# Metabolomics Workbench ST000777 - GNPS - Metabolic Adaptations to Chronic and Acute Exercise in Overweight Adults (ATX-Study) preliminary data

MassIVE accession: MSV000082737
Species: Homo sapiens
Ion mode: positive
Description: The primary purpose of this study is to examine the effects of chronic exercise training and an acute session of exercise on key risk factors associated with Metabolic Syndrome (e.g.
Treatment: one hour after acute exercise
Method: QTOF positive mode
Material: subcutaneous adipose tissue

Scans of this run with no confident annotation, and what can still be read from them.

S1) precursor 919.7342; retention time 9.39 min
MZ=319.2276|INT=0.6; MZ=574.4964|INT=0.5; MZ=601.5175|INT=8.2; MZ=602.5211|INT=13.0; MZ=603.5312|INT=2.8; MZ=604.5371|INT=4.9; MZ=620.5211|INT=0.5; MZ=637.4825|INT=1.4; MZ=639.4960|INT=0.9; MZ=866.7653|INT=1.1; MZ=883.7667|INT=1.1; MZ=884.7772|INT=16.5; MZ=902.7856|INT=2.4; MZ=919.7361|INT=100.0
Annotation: Ion formula C57H100NaO7+; adduct and structure open. Another ion of the same compound would help confirm this.

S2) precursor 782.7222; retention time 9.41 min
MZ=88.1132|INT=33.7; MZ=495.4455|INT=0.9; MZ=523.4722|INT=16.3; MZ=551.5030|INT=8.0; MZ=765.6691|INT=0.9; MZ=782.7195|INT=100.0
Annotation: Ion formula C48H96NO6+; adduct and structure open. This scan alone may not settle the call.

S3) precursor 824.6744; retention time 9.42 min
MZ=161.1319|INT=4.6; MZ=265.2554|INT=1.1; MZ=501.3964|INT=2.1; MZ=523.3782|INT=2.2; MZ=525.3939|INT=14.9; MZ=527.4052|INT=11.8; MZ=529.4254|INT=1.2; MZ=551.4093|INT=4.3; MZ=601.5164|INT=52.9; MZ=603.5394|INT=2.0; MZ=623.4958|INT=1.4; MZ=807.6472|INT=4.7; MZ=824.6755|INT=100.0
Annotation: Ion formula probably C52H90NO6+.
Peaks: 824.6755: precursor | 807.6472: C52H87O6+ | 601.5164: C39H69O4+ | 551.4093: C36H55O4+ | 525.3939: C34H53O4+ | 523.3782: C34H51O4+ | 161.1319: C12H17+

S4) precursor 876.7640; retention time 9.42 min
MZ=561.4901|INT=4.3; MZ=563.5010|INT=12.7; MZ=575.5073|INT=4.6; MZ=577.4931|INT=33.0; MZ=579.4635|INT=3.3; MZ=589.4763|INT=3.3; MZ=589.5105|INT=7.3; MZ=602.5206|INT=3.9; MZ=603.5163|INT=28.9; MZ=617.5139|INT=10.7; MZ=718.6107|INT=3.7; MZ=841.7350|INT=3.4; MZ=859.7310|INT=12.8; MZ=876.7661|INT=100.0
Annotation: Ion formula probably C54H102NO7+.
Peaks: 876.7661: precursor | 718.6107: C45H82O6+• | 617.5139: C39H69O5+ | 603.5163: C35H71O7+ | 579.4635: C35H63O6+ | 563.5010: C36H67O4+ | 561.4901: C36H65O4+

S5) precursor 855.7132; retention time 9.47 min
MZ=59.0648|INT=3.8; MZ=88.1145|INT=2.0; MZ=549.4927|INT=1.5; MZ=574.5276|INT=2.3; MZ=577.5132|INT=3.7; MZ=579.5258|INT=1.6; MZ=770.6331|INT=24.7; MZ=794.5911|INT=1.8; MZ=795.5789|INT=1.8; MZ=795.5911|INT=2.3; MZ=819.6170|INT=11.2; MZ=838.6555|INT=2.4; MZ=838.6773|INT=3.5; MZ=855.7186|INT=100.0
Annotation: Ion formula probably C53H95N2O6+. Another ion of the same compound would help confirm this.

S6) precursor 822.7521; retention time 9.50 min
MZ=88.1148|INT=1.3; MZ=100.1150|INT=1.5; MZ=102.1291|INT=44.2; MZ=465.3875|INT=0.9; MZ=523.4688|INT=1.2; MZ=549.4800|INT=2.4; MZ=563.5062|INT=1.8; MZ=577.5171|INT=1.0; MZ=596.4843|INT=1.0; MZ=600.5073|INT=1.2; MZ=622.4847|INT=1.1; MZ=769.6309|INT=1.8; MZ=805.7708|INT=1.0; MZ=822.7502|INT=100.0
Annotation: Ion formula probably C51H100NO6+. This scan alone may not settle the call.

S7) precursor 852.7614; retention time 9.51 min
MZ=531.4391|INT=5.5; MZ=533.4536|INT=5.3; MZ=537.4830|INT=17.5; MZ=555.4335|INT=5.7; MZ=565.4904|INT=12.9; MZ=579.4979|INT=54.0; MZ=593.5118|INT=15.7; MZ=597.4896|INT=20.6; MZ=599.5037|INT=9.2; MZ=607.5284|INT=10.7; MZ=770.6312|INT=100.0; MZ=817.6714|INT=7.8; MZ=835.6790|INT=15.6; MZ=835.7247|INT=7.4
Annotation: Ion formula probably C52H102NO7+.

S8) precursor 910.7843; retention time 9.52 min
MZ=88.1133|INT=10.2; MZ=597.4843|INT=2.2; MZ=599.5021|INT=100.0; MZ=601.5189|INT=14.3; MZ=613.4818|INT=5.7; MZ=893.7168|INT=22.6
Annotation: Ion C58H104NO6+, likely [M+NH4]+ of C58H100O6; structure open. Class: Glycerolipids.
Peaks: 613.4818: C39H65O5+ | 601.5189: C39H69O4+ | 599.5021: C39H67O4+

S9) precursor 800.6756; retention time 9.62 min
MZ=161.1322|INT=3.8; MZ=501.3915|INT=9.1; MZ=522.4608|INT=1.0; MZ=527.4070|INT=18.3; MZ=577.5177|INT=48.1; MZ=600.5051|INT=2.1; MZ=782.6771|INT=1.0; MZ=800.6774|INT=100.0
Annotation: Ion formula probably C50H90NO6+.
Peaks: 800.6774: precursor | 577.5177: C37H69O4+ | 527.4070: C34H55O4+ | 501.3915: C32H53O4+ | 161.1322: C12H17+

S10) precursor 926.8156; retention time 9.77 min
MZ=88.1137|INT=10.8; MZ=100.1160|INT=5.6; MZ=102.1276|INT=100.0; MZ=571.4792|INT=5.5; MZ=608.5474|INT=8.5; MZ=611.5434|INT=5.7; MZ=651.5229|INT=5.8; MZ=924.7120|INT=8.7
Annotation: Ion formula probably C59H108NO6+.
Peaks: 611.5434: C41H71O3+

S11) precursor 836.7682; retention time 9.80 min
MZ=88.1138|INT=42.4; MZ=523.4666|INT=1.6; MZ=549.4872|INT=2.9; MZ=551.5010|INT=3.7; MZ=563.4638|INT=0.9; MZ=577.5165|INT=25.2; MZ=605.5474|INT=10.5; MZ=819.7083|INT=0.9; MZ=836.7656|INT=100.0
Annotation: Ion formula C52H102NO6+; adduct and structure open.

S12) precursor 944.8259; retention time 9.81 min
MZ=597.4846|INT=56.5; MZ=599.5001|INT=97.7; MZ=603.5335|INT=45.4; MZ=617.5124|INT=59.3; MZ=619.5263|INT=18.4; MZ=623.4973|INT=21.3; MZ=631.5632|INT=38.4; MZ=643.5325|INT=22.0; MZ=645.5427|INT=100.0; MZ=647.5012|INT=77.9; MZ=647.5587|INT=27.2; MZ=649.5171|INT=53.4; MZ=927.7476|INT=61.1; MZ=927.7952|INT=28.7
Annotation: Ion formula probably C59H110NO7+. Another ion of the same compound would help confirm this.
Peaks: 647.5587: C41H75O5+ | 645.5427: C41H73O5+ | 643.5325: C41H71O5+ | 631.5632: C41H75O4+ | 619.5263: C39H71O5+ | 617.5124: C39H69O5+ | 603.5335: C39H71O4+ | 599.5001: C39H67O4+

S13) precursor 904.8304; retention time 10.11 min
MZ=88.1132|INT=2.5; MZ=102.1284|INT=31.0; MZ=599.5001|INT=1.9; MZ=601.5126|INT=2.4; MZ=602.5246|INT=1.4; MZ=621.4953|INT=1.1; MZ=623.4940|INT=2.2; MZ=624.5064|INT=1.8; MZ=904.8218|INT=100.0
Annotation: Ion formula probably C57H110NO6+.

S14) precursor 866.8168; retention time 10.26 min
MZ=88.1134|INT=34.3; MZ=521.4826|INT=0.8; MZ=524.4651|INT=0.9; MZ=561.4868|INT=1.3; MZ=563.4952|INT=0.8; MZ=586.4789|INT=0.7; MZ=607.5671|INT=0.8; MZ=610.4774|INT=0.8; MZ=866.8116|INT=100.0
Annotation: Ion formula probably C54H108NO6+.

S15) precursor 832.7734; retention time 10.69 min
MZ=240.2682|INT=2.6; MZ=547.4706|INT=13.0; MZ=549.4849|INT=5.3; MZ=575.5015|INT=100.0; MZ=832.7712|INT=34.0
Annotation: Ion C53H102NO5+, likely [M+NH4]+ of C53H98O5; structure open. Class: Glycerolipids.
Peaks: 832.7712: precursor | 575.5015: C37H67O4+ | 549.4849: C35H65O4+ | 547.4706: C35H63O4+

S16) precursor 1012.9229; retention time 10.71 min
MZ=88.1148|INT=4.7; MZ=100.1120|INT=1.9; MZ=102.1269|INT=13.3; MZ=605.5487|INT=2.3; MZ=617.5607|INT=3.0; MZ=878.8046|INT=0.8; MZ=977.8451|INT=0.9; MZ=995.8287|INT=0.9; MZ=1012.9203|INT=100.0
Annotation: Ion formula probably C65H122NO6+. This scan alone may not settle the call.
Peaks: 1012.9203: precursor | 605.5487: C39H73O4+

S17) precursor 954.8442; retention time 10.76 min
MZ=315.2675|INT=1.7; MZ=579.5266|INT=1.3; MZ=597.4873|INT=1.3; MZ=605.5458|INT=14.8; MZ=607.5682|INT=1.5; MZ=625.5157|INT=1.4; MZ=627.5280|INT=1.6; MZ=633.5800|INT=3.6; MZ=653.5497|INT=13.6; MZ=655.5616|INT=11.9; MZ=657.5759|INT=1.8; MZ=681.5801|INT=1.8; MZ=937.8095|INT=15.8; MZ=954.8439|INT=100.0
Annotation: Ion formula C61H112NO6+; adduct and structure open.

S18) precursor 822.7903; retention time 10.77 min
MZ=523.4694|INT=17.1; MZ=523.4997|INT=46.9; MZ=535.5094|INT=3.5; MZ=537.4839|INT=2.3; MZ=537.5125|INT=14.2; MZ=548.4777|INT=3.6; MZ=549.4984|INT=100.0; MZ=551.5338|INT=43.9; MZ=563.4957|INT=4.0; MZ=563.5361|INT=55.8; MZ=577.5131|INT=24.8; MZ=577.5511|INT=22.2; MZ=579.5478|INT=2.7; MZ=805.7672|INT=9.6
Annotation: Ion formula C52H104NO5+; adduct and structure open.

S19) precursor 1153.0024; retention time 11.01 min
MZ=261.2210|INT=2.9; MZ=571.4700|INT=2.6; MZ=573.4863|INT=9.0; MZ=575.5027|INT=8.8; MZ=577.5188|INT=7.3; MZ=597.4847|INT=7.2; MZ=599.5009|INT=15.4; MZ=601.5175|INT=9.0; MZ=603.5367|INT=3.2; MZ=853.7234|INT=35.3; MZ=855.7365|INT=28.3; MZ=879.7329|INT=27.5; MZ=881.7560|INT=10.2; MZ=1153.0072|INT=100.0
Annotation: Ion formula C73H134NO8+; adduct and structure open.

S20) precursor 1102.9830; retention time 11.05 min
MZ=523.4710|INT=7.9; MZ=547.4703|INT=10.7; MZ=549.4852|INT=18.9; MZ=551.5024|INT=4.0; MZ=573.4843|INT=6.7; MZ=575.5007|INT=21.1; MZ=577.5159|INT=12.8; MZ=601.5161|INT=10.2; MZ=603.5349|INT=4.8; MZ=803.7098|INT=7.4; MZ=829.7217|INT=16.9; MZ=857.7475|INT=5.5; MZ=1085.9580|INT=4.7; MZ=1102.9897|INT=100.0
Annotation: Ion formula probably C69H132NO8+.

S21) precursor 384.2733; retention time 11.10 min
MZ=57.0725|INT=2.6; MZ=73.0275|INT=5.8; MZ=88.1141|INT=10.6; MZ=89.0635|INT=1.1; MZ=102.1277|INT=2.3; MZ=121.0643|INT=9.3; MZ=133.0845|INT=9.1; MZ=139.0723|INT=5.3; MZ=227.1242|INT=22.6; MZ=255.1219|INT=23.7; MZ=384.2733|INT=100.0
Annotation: Ion formula probably C21H38NO5+. This scan alone may not settle the call.

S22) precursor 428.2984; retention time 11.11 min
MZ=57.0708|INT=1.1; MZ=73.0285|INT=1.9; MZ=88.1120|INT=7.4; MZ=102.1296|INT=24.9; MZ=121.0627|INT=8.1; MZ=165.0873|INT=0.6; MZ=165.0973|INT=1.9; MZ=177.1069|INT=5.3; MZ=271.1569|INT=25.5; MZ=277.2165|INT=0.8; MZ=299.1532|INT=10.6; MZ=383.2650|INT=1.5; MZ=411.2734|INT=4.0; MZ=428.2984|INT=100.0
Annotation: Neutral losses: NH3 to 411.2734. Fragments with one fitting formula: 88.1120 C5H14N+, 73.0285 C3H5O2+. No formula scored well. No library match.

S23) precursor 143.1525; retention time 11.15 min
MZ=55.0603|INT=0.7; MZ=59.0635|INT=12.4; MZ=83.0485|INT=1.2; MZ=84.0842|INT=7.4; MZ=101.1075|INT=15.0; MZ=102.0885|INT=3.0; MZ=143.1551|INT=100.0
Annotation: Ion C8H19N2+, likely [M+H]+ of C8H18N2; structure open.

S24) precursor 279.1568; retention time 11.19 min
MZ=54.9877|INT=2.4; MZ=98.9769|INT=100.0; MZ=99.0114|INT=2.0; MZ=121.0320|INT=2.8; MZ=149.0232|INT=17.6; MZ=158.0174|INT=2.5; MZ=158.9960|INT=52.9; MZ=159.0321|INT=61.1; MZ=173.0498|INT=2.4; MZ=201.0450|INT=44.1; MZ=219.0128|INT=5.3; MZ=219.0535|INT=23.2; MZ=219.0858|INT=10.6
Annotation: Likely calcium adduct ion: CaC10H27N2O4+.

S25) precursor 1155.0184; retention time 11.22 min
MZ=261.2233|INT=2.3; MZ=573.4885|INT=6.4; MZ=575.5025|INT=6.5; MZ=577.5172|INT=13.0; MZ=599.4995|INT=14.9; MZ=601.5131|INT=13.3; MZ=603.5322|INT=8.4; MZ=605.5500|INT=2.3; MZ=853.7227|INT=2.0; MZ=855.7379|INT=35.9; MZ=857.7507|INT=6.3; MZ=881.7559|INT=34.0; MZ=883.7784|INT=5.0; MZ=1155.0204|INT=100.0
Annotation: Ion formula C73H136NO8+; adduct and structure open.

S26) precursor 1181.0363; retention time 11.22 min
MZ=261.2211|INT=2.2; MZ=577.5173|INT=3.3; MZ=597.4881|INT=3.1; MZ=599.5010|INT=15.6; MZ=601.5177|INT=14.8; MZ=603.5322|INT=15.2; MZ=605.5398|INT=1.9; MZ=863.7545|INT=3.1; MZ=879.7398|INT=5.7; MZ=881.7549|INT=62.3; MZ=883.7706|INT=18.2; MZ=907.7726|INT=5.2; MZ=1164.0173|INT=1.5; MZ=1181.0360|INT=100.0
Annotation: Ion formula probably C75H138NO8+. Class: Glycerolipids.
Peaks: 1181.0360: precursor | 907.7726: C59H103O6+ | 883.7706: C57H103O6+ | 881.7549: C57H101O6+ | 879.7398: C57H99O6+

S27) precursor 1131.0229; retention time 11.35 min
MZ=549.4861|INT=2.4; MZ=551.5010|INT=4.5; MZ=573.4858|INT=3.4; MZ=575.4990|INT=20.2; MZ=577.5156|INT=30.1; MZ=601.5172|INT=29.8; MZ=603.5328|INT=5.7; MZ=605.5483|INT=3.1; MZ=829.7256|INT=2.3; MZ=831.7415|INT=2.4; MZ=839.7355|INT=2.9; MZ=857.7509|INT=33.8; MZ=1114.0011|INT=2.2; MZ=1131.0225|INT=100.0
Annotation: Ion formula C71H136NO8+; adduct and structure open.

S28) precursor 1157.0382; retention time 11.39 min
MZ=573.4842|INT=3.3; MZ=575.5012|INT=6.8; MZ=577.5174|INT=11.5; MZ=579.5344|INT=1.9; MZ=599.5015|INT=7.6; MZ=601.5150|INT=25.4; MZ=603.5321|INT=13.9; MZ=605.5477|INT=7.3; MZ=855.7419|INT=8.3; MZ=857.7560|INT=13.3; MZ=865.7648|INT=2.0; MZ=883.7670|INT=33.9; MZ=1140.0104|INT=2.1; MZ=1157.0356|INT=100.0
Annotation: Ion formula C73H138NO8+; adduct and structure open.

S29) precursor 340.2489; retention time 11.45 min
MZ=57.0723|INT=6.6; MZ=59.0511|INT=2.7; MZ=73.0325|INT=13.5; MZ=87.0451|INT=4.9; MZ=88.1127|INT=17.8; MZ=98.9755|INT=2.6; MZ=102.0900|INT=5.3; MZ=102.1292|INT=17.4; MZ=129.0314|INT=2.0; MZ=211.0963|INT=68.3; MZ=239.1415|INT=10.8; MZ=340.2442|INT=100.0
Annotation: Fragments with one fitting formula: 88.1127 C5H14N+. Candidate ion formulas, none certain: C19H34NO4+, score 0.17. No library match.
